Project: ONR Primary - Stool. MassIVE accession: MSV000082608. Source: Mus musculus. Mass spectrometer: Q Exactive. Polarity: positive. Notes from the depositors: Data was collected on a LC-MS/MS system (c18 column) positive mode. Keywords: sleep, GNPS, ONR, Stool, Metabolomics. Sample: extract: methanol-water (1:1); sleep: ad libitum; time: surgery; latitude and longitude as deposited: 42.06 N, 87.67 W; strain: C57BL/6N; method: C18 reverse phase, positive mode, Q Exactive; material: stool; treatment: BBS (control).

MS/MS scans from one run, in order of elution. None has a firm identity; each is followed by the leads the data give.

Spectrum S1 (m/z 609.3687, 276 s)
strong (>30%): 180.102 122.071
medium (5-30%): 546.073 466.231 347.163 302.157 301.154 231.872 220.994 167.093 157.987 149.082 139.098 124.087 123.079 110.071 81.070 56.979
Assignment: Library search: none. No confident formula. By mass alone: 167.093 C7H11N4O+, 149.082 C7H9N4+, 139.098 C6H11N4+, 124.087 C6H10N3+, 122.071 C6H8N3+, 110.071 C5H8N3+, 81.070 C6H9+.

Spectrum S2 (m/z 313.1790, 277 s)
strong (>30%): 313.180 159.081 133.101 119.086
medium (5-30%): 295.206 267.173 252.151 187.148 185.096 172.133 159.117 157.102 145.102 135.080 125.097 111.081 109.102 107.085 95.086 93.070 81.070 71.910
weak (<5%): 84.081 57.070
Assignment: The ion is C20H25O3+. A better scan would help confirm this. (p = 0.97).
Annotated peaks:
- 313.180: C20H25O3+ precursor
- 252.151: C18H20O+•
- 187.148: C14H19+
- 185.096: C13H13O+
- 159.117: C12H15+
- 159.081: C11H11O+
- 157.102: C12H13+
- 145.102: C11H13+
- 135.080: C9H11O+
- 133.101: C10H13+
- 125.097: C8H13O+
- 119.086: C9H11+
- 111.081: C7H11O+
- 109.102: C8H13+
- 107.085: C8H11+
- 95.086: C7H11+
- 93.070: C7H9+
- 81.070: C6H9+
- 57.070: C4H9+

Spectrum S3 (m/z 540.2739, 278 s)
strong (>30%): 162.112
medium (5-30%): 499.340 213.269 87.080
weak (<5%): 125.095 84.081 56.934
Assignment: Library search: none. Candidate ion formulas, none certain: C34H38NO5+ (55% of fragment height). By mass alone: 162.112 C7H16NO3+.

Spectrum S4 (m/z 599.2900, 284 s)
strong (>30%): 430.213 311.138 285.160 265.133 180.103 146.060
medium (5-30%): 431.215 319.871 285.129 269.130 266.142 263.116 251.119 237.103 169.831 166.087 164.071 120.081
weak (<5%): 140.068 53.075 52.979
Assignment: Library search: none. No confident formula. By mass alone: 166.087 C9H12NO2+, 120.081 C8H10N+. Commonly read as 120.081 (phenylalanine immonium), though other structures fit.

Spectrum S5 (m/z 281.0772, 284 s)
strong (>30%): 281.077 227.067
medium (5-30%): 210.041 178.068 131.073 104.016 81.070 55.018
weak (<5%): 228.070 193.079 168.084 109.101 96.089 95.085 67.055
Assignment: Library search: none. Candidate ion formulas, none certain: C13H17N2OS2+ (86% of fragment height); C12H13N2O6+ (59% of fragment height). If right, neutral C13H16N2OS2, [M+H]+. Under C13H17N2OS2+: fragments: 227.067 C10H15N2S2+, 210.041 C10H12NS2+, 193.079 C10H13N2S+, 178.068 C10H12NS+, 168.084 C9H14NS+, 109.101 C8H13+, 104.016 C3H6NOS+, 95.085 C7H11+, 81.070 C6H9+, 67.055 C5H7+, 55.018 C3H3O+.

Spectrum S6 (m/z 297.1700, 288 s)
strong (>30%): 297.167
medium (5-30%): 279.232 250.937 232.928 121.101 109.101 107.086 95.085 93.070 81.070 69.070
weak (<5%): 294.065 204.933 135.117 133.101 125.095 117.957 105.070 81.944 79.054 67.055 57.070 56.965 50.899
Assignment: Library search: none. No confident formula. Losses from the precursor: C6H10O5 to 135.117. By mass alone: 135.117 C10H15+, 133.101 C10H13+, 121.101 C9H13+, 109.101 C8H13+, 107.086 C8H11+, 105.070 C8H9+, 95.085 C7H11+, 93.070 C7H9+, 81.070 C6H9+, 79.054 C6H7+, 69.070 C5H9+, 67.055 C5H7+, 57.070 C4H9+.

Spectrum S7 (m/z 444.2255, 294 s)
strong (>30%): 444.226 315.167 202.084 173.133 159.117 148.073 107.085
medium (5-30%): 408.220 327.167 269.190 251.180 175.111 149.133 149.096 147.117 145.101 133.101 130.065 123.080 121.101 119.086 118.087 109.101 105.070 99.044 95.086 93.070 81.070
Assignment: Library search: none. Candidate ion formulas, none certain: C20H35N3O6P+ (100% of fragment height); C25H31N3NaO3+ (100% of fragment height). By mass alone: 173.133 C13H17+, 159.117 C12H15+, 149.133 C11H17+, 149.096 C10H13O+, 147.117 C11H15+, 145.101 C11H13+, 133.101 C10H13+, 130.065 C9H8N+, 121.101 C9H13+, 119.086 C9H11+, 118.087 C5H12NO2+, 109.101 C8H13+, 107.085 C8H11+, 105.070 C8H9+, 99.044 C5H7O2+, 95.086 C7H11+, 93.070 C7H9+, 81.070 C6H9+.

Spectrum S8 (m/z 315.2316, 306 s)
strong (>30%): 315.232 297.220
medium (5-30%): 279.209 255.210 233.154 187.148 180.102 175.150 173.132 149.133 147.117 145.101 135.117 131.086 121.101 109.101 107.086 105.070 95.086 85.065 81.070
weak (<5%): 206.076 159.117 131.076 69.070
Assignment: The ion is C21H31O2+. Class: Steroids and steroid derivatives. (p = 1.00).
Annotated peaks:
- 315.232: C21H31O2+ precursor
- 255.210: C19H27+ loss of C2H4O2
- 233.154: C15H21O2+ loss of C6H10
- 187.148: C14H19+
- 173.132: C13H17+
- 159.117: C12H15+
- 149.133: C11H17+
- 147.117: C11H15+
- 145.101: C11H13+
- 135.117: C10H15+
- 131.086: C10H11+
- 121.101: C9H13+
- 109.101: C8H13+
- 107.086: C8H11+
- 105.070: C8H9+
- 95.086: C7H11+
- 85.065: C5H9O+
- 81.070: C6H9+
- 69.070: C5H9+

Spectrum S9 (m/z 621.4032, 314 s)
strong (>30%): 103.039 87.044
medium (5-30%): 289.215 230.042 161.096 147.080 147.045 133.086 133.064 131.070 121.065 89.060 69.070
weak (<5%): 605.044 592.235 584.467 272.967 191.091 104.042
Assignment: Tentative composition C31H58NO11+. The selected precursor is its M+1 isotope peak. (p = 0.71)

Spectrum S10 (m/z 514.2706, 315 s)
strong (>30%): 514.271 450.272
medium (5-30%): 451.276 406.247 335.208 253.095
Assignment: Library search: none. Candidate ion formulas, none certain: C26H41N3NaO4S+ (87% of fragment height).

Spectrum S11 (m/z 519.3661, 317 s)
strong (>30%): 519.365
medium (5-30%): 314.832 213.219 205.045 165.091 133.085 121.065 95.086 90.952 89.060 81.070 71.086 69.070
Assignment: Tentative composition C29H52NaO6+. A better scan would help confirm this. (p = 0.69).
Annotated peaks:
- 519.365: C29H52NaO6+ precursor
- 165.091: C10H13O2+
- 121.065: C8H9O+
- 95.086: C7H11+
- 81.070: C6H9+
- 71.086: C5H11+
- 69.070: C5H9+

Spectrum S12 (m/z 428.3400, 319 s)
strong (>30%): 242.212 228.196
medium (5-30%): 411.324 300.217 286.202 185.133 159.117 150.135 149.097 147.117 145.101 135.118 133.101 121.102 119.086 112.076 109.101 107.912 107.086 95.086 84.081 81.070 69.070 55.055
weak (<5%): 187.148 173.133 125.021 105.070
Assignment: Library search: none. No confident formula. By mass alone: 159.117 C12H15+, 149.097 C10H13O+, 147.117 C11H15+, 145.101 C11H13+, 133.101 C10H13+, 121.102 C9H13+, 119.086 C9H11+, 112.076 C6H10NO+, 109.101 C8H13+, 107.086 C8H11+, 95.086 C7H11+, 84.081 C5H10N+, 81.070 C6H9+, 69.070 C5H9+, 55.055 C4H7+.

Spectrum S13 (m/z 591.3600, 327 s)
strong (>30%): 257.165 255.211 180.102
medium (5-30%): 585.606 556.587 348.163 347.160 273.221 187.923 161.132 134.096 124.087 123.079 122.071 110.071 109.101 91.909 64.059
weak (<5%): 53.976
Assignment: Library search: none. No confident formula. By mass alone: 134.096 C9H12N+, 124.087 C6H10N3+, 122.071 C6H8N3+, 110.071 C5H8N3+, 109.101 C8H13+. Commonly read as 110.071 (histidine immonium), though other structures fit.

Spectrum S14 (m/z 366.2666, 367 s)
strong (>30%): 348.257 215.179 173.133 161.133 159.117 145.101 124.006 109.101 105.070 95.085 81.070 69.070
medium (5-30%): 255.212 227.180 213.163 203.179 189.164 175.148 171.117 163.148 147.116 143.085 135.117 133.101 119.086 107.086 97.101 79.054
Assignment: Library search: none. Candidate ion formulas, none certain: C18H40NO4S+ (89% of fragment height). Losses from the precursor: H2O to 348.257. By mass alone: 173.133 C13H17+, 163.148 C12H19+, 161.133 C12H17+, 159.117 C12H15+, 147.116 C11H15+, 145.101 C11H13+, 143.085 C11H11+, 135.117 C10H15+, 133.101 C10H13+, 119.086 C9H11+, 109.101 C8H13+, 107.086 C8H11+, 105.070 C8H9+, 97.101 C7H13+, 95.085 C7H11+, 81.070 C6H9+, 79.054 C6H7+, 69.070 C5H9+.

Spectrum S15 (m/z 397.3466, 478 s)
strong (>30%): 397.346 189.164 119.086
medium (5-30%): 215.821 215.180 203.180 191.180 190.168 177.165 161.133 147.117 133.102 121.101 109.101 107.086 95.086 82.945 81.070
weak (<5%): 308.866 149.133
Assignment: Tentative composition C28H45O+. (p = 0.59).
Annotated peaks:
- 397.346: C28H45O+ precursor
- 215.180: C16H23+
- 203.180: C15H23+
- 191.180: C14H23+
- 189.164: C14H21+
- 161.133: C12H17+
- 149.133: C11H17+
- 147.117: C11H15+
- 133.102: C10H13+
- 121.101: C9H13+
- 119.086: C9H11+
- 109.101: C8H13+
- 107.086: C8H11+
- 95.086: C7H11+
- 81.070: C6H9+

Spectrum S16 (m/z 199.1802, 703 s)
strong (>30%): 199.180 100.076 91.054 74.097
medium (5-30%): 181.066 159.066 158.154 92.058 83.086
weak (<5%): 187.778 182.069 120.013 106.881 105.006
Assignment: Likely formula C11H22N2O ([M+H]+, ion C11H23N2O+). (p = 0.87).
Annotated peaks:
- 199.180: C11H23N2O+ precursor
- 158.154: C9H20NO+ loss of C2H3N
- 100.076: C5H10NO+ loss of C6H13N
- 91.054: C7H7+
- 83.086: C6H11+
- 74.097: C4H12N+
Structure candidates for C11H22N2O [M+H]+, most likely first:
- 3-cyclohexyl-1,1-diethylurea, CCN(CC)C(=O)NC1CCCCC1: 10%
- not listed: 90%

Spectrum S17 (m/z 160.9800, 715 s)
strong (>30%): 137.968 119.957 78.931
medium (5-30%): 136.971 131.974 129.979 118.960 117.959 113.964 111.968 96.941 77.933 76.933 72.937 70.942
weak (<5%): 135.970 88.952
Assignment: Likely inorganic or metal-containing ion. (p = 0.80)
